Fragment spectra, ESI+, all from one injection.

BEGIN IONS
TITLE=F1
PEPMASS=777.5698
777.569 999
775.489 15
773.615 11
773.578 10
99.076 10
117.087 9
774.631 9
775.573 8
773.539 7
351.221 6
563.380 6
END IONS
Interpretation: The ion is C40H82NaO12+. This ion alone may not settle the call. Observed at 6.0 min.

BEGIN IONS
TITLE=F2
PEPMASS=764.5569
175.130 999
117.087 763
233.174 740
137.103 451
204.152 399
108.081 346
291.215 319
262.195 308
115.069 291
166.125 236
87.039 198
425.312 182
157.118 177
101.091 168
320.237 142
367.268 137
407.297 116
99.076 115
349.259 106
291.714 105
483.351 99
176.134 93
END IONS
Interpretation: Ion formula probably C42H79NNaO9+. This ion alone may not settle the call. Observed at 6.2 min.

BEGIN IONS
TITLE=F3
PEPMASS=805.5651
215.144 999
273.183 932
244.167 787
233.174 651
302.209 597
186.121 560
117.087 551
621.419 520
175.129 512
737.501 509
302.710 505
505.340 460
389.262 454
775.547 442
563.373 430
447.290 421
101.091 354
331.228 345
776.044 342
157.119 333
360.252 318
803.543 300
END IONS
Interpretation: Ion formula probably C46H79NO8P+. What was isolated is the M+1 isotope of that ion. Observed at 6.2 min.

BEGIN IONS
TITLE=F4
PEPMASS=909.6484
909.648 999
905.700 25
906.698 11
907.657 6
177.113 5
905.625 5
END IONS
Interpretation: Ion formula probably C46H94NaO15+. This ion alone may not settle the call. Observed at 5.9 min.

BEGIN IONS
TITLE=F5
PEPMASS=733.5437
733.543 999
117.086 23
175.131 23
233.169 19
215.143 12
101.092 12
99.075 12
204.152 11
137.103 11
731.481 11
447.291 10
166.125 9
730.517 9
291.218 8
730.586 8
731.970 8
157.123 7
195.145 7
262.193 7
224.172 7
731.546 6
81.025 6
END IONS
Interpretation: Ion formula probably C38H78NaO11+. This ion alone may not settle the call. Observed at 6.0 min.

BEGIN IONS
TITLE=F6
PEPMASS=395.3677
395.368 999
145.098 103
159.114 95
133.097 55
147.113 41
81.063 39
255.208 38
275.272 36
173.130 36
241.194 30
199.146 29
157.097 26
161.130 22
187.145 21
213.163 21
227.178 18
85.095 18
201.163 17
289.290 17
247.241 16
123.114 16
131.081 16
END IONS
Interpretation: Ion formula probably C29H47+. This scan alone may not settle the call. Observed at 6.0 min.

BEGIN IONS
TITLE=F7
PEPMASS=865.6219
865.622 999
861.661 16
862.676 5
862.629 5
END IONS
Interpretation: Ion formula probably C44H90NaO14+. This ion alone may not settle the call. Observed at 5.9 min.

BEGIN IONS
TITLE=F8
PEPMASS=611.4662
423.362 999 C30H47O+ (C9H16O4 lost)
424.364 389
425.370 75
END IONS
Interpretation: C39H63O5+; most likely C39H62O5 as [M+H]+. No structure assigned. Observed at 6.2 min.

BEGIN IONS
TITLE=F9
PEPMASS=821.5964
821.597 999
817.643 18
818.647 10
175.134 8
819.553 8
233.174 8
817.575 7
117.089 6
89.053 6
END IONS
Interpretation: Ion formula probably C42H86NaO13+. This ion alone may not settle the call. Observed at 6.0 min.

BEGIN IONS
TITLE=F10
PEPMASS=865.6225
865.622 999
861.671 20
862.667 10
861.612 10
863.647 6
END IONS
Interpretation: Ion formula probably C44H90NaO14+. This ion alone may not settle the call. Observed at 6.0 min.

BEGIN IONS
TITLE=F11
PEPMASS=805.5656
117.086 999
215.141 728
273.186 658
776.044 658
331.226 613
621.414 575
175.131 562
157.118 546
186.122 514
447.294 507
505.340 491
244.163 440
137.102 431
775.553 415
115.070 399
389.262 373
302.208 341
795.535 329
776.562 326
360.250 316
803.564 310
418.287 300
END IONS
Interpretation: Ion formula probably C46H79NO8P+. What was isolated is the M+1 isotope of that ion. Observed at 6.2 min.

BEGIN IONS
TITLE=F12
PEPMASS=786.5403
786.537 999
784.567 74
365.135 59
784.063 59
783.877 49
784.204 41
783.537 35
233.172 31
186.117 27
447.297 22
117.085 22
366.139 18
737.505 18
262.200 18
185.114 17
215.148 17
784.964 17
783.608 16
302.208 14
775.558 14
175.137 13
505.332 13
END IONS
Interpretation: Ion formula probably C46H77NO7P+. This ion alone may not settle the call. Observed at 6.2 min.

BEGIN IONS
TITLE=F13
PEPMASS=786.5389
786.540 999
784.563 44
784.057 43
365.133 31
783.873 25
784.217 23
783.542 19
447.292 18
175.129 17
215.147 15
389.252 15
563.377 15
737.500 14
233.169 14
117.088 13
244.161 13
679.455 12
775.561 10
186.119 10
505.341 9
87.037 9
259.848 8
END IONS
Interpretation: Ion formula probably C46H77NO7P+. This ion alone may not settle the call. Observed at 6.2 min.

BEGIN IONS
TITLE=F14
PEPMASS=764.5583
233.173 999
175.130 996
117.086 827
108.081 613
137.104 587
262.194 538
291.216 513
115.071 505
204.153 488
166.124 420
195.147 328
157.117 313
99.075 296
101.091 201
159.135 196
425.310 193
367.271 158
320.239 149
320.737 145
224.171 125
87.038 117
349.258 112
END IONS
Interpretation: Ion formula probably C42H79NNaO9+. This ion alone may not settle the call. Observed at 6.2 min.

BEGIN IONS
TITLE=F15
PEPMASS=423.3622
423.363 999 precursor
327.269 619 C23H35O+ (C7H12 lost)
219.171 198 C15H23O+
339.267 190 C24H35O+ (C6H12 lost)
121.097 142
217.194 140 C16H25+
328.272 106
205.190 101
109.097 92
201.161 80 C15H21+
149.130 78
340.270 72
95.080 72
161.130 68
189.162 68 C14H21+
135.113 67
175.146 66 C13H19+
191.174 63
123.111 57
220.178 57
147.114 56
231.208 56 C17H27+ (C13H20O lost)
END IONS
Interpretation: C30H47O+; most likely C30H46O as [M+H]+. No structure assigned. Observed at 6.0 min.

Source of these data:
Sample origin: Homo sapiens
MS platform: maXis
This injection: material: skin; clinical group: healthy
Study: DrugMetabolism
Repository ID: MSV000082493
